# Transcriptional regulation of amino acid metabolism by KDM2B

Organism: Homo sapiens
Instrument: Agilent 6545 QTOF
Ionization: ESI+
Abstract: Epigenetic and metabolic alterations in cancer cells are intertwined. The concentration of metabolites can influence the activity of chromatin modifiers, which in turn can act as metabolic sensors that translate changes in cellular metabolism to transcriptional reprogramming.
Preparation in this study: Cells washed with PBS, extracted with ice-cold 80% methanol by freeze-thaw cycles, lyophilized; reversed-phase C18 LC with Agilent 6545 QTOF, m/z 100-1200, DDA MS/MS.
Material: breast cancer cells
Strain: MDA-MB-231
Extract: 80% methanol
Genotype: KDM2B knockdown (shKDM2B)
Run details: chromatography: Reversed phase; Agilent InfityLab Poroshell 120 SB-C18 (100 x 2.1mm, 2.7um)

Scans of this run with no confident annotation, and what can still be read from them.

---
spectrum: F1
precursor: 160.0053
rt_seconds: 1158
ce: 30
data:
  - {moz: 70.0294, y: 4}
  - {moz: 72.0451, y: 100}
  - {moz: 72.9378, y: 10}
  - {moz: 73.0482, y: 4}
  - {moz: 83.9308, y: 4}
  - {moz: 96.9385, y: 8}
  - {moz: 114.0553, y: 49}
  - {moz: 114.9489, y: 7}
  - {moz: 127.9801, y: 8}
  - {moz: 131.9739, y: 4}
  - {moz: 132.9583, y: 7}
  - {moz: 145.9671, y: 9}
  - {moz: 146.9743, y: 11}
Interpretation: Reads as inorganic or metal-containing ion.

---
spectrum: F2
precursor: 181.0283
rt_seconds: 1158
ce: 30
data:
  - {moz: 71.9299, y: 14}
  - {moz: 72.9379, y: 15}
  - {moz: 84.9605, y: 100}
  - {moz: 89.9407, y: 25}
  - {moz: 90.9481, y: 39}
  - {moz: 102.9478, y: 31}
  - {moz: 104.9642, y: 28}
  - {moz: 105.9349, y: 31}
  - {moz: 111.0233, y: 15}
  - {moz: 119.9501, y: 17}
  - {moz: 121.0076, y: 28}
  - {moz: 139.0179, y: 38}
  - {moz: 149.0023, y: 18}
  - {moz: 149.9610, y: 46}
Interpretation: Reads as inorganic or metal-containing ion.

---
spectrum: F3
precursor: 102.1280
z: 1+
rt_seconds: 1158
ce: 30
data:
  - {moz: 55.0551, y: 1, label: "C4H7+ (C2H9N lost)"}
  - {moz: 57.0709, y: 2, label: "C4H9+ (C2H7N lost)"}
  - {moz: 58.0659, y: 7, label: "C3H8N+ (C3H8 lost)"}
  - {moz: 72.0817, y: 3, label: "C4H10N+ (C2H6 lost)"}
  - {moz: 74.0971, y: 16, label: "C4H12N+ (C2H4 lost)"}
  - {moz: 85.0288, y: 3}
  - {moz: 87.0689, y: 2}
  - {moz: 102.1285, y: 100, label: "C6H16N+ (precursor)"}
Interpretation: Likely Triethylamine, CCN(CC)CC (C6H15N, [M+H]+). Class: Organonitrogen compounds.
Candidates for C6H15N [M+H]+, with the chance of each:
- Triethylamine, CCN(CC)CC (76%)
- something else (24%)

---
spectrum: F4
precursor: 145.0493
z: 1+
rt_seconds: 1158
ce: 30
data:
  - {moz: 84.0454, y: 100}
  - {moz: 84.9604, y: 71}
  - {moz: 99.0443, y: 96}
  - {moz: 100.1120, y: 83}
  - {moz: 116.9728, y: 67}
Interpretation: The ion is C6H9O4+. May be an in-source fragment. Much of the strong signal is not assigned to this ion.

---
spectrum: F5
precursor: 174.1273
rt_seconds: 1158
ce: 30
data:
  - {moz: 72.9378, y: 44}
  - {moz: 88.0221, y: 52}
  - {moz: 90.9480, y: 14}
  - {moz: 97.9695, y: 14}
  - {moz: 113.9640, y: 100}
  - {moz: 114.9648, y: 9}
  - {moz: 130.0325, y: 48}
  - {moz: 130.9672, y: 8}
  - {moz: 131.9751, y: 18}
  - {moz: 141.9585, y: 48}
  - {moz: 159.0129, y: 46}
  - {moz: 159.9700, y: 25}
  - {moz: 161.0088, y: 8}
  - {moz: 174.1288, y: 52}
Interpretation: Tentative composition C12H16N+. May be an in-source fragment. Much of the strong signal is not assigned to this ion. The spectrum may be mixed.

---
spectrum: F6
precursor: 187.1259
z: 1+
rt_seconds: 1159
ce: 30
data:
  - {moz: 58.0659, y: 4, label: "C3H8N+"}
  - {moz: 83.0862, y: 14, label: "C6H11+"}
  - {moz: 88.0222, y: 100, label: "C3H6NS+ (C6H13N lost)"}
  - {moz: 89.9407, y: 7}
  - {moz: 90.9481, y: 5}
  - {moz: 105.0480, y: 4, label: "C3H9N2S+ (C6H10 lost)"}
  - {moz: 116.9525, y: 7}
  - {moz: 119.9501, y: 6}
  - {moz: 122.9301, y: 12}
  - {moz: 140.9402, y: 11}
  - {moz: 142.0692, y: 5, label: "C7H12NS+ (C2H7N lost)"}
  - {moz: 143.1547, y: 5, label: "C8H19N2+ (CS lost)"}
  - {moz: 172.9923, y: 14}
  - {moz: 187.1273, y: 85, label: "C9H19N2S+ (precursor)"}
Interpretation: C9H19N2S+; most likely C9H18N2S as [M+H]+. No structure assigned.
Candidates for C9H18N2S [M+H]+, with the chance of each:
- 3-cyclohexyl-1,1-dimethylthiourea, CN(C)C(=S)NC1CCCCC1 (45%)
- something else (55%)

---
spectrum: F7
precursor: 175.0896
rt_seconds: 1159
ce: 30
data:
  - {moz: 72.9378, y: 5}
  - {moz: 88.0221, y: 100, label: "C3H6NS+ (C4H9NO lost)"}
  - {moz: 98.9601, y: 7}
  - {moz: 113.9640, y: 9}
  - {moz: 114.9570, y: 21}
  - {moz: 115.9641, y: 11}
  - {moz: 116.9728, y: 10}
  - {moz: 117.9799, y: 18}
  - {moz: 130.0325, y: 89, label: "C5H8NOS+ (C2H7N lost)"}
  - {moz: 132.9669, y: 8}
  - {moz: 160.0140, y: 5}
  - {moz: 161.0103, y: 9}
  - {moz: 161.9705, y: 5}
  - {moz: 175.0895, y: 13, label: "C7H15N2OS+ (precursor)"}
Interpretation: C7H15N2OS+; most likely C7H14N2OS as [M+H]+. No structure assigned.
Candidates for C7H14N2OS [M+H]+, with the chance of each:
- N,N-dimethylmorpholine-4-carbothioamide, CN(C)C(=S)N1CCOCC1 (35%)
- something else (65%)

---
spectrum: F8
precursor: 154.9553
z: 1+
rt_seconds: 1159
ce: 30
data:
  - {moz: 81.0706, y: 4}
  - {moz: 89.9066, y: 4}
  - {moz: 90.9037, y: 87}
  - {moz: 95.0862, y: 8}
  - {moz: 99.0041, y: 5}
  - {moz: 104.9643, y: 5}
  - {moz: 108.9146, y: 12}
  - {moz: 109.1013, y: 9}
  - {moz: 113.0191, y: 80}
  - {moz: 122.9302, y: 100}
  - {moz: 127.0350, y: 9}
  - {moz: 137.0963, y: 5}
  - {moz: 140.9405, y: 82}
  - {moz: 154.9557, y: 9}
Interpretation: Losses from the precursor: CH4O to 122.9302, C2H6O to 108.9146. Formula: undetermined. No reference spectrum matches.

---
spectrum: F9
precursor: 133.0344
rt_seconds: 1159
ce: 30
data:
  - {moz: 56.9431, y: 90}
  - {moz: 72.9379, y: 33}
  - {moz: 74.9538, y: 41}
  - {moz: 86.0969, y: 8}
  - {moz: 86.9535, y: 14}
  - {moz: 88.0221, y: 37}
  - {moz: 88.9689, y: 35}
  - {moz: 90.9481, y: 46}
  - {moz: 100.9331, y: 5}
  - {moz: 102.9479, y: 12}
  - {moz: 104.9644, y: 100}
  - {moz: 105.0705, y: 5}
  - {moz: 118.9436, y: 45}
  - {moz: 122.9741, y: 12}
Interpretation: Reads as inorganic or metal-containing ion.

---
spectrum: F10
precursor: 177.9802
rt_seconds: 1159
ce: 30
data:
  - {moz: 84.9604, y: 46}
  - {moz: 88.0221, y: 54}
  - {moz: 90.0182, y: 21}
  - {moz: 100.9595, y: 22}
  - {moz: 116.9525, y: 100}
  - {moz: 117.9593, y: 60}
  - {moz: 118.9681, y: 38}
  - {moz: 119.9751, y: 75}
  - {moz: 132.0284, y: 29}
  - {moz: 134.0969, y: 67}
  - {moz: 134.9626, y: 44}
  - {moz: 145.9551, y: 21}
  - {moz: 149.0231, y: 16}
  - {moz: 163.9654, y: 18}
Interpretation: Reads as inorganic or metal-containing ion.

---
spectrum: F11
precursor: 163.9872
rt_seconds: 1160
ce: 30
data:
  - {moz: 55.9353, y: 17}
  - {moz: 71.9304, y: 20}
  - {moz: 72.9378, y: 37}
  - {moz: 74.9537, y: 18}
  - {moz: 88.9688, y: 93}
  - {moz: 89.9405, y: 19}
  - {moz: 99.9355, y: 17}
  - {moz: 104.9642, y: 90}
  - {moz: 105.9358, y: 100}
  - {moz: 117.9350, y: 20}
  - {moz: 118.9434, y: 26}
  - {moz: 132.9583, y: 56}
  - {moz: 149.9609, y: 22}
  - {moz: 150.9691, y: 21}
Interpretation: Reads as inorganic or metal-containing ion.

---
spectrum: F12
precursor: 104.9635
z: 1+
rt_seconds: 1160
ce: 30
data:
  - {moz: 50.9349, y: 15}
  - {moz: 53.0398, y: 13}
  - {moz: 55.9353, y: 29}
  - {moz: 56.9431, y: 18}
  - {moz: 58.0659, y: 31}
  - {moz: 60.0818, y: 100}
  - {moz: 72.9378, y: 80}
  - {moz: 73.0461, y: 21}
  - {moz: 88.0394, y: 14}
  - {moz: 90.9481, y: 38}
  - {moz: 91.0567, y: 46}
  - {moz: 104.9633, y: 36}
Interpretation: Reads as iron adduct ion (FeCH5O2+).

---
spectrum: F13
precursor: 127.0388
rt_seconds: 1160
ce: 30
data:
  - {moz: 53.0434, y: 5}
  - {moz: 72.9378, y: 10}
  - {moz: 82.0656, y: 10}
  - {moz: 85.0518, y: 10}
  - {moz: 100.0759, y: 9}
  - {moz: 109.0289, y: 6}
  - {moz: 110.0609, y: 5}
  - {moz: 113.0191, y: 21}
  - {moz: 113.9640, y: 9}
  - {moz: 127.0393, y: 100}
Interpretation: Tentative composition C6H7O3+.

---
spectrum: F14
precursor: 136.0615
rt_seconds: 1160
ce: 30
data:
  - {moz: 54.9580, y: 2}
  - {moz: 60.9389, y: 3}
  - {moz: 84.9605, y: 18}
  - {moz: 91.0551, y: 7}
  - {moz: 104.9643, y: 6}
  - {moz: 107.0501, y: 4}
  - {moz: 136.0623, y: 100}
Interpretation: Tentative composition C5H6N5+. This scan alone may not settle the call.

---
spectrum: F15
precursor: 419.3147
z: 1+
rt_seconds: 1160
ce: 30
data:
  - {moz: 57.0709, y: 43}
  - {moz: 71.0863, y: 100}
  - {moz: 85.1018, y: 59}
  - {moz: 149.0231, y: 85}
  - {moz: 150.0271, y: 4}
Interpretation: Fragments with one fitting formula: 85.1018 C6H13+, 71.0863 C5H11+. Formula: undetermined. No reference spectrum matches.
